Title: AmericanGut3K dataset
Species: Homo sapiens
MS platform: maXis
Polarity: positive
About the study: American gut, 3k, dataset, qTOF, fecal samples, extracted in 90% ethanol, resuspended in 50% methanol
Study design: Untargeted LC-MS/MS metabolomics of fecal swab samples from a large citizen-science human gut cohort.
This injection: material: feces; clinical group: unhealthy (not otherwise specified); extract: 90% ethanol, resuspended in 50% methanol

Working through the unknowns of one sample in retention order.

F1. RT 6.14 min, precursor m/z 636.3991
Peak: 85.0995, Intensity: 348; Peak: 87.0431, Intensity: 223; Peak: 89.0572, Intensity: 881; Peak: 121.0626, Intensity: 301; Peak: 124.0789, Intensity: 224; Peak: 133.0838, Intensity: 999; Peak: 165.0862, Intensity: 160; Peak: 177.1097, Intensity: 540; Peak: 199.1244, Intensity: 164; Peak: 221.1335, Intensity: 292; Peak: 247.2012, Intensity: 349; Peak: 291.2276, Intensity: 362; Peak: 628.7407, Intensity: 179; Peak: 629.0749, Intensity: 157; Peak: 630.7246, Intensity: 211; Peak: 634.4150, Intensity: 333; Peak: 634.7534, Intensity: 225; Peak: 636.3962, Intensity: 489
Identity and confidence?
Ion formula probably C31H58NO12+. This spectrum alone may not be enough to confirm it. Much of the strong signal is not assigned to this ion.

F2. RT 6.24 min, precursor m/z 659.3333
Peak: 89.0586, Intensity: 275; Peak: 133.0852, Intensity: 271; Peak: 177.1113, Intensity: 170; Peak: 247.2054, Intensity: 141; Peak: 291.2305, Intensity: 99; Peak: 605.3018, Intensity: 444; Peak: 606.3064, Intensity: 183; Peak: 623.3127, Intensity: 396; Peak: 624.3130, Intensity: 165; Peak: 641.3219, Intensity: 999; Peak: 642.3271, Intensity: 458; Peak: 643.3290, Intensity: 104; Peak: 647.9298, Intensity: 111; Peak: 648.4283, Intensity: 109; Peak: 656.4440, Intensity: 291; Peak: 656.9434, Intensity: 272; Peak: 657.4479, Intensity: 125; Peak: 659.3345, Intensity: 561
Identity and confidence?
Losses from the precursor: H2O to 641.3219, 2 H2O to 623.3127, 3 H2O to 605.3018. Fragments with one fitting formula: 89.0586 C4H9O2+. Often a marker: 89.0586 (polyethylene glycol unit); isomers are possible. Candidate ion formulas, none certain: C36H52O9P+, score 0.69; C38H47N2O8+, score 0.30. The first would be C36H51O9P as [M+H]+.

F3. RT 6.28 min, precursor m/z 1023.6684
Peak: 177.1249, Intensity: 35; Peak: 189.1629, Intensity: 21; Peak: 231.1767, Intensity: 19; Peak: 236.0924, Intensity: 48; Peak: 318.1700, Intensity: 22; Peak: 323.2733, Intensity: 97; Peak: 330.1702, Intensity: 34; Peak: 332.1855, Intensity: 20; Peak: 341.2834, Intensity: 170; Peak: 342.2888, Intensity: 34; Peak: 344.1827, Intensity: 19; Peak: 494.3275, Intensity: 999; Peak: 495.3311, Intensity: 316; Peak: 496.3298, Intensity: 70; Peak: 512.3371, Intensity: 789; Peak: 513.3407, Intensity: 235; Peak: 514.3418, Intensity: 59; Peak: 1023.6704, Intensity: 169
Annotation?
Ion formula probably C62H91N2O10+. Class: Steroids and steroid derivatives.

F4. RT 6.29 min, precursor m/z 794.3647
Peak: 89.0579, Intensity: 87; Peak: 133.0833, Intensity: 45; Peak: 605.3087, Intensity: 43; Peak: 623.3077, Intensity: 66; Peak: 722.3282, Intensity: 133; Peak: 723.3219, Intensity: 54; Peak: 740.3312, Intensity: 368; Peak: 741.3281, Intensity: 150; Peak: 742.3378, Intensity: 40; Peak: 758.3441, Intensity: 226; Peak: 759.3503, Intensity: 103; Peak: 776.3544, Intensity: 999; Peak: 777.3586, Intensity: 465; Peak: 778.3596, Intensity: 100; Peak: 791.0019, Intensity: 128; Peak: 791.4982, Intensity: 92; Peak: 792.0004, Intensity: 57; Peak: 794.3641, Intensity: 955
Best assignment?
Losses from the precursor: H2O to 776.3544, 2 H2O to 758.3441, 3 H2O to 740.3312.

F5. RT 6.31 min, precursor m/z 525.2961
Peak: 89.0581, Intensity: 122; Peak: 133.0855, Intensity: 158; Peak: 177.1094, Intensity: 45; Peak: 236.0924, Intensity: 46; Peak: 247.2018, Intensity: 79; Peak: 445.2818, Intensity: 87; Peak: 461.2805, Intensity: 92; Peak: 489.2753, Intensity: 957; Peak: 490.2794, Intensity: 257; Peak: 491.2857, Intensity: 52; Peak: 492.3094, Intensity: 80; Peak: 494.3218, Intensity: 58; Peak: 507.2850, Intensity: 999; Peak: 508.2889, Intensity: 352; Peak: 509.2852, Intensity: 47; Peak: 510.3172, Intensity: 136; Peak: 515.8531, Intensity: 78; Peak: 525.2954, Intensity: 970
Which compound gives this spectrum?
Losses from the precursor: H2O to 507.2850, 2 H2O to 489.2753. Candidate ion formulas, none certain: C30H41N2O6+, score 0.88. The first would be C30H40N2O6 as [M+H]+.

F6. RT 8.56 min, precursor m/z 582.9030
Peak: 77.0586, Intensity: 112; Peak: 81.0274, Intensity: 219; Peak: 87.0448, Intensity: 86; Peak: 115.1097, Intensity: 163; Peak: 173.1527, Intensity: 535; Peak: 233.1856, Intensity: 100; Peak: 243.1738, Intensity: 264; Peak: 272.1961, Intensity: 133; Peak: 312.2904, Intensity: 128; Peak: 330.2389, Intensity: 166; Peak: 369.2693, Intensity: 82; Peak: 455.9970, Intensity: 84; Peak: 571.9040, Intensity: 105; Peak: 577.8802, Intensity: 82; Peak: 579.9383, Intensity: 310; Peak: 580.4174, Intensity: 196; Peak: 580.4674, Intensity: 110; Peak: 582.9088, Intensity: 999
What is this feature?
Fragments with one fitting formula: 87.0448 C4H7O2+, 77.0586 C3H9O2+.

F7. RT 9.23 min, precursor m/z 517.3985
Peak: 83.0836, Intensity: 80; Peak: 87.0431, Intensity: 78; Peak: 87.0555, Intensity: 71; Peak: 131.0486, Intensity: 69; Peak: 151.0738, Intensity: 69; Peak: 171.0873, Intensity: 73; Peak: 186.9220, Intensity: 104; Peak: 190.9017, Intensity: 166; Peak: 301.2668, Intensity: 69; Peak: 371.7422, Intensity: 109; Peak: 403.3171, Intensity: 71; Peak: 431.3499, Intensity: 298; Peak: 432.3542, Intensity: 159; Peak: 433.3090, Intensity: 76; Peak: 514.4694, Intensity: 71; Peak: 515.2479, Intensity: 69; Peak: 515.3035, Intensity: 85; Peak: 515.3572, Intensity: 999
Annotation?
Fragments with one fitting formula: 87.0555 C3H7N2O+, 87.0431 C4H7O2+.

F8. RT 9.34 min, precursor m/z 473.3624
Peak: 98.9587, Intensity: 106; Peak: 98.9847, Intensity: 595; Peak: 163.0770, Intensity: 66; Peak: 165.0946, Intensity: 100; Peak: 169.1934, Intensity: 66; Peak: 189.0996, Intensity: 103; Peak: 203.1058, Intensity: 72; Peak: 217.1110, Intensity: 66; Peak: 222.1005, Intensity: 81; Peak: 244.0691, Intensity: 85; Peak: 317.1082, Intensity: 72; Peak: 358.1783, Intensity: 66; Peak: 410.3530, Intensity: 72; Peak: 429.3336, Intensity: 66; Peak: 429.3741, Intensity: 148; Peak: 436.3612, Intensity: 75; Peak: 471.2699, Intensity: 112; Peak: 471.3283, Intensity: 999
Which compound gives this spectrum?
Ion formula probably C30H49O4+. Much of the strong signal is not assigned to this ion.

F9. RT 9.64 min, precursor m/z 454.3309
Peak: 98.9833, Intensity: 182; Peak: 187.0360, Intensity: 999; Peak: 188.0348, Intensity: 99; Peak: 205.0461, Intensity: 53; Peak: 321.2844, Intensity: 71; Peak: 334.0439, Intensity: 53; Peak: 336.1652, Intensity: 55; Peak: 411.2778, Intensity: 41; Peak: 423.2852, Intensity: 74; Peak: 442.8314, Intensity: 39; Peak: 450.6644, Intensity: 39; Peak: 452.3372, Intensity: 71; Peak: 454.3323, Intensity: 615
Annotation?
Candidate ion formulas, none certain: C22H49NO6P+, score 0.13.
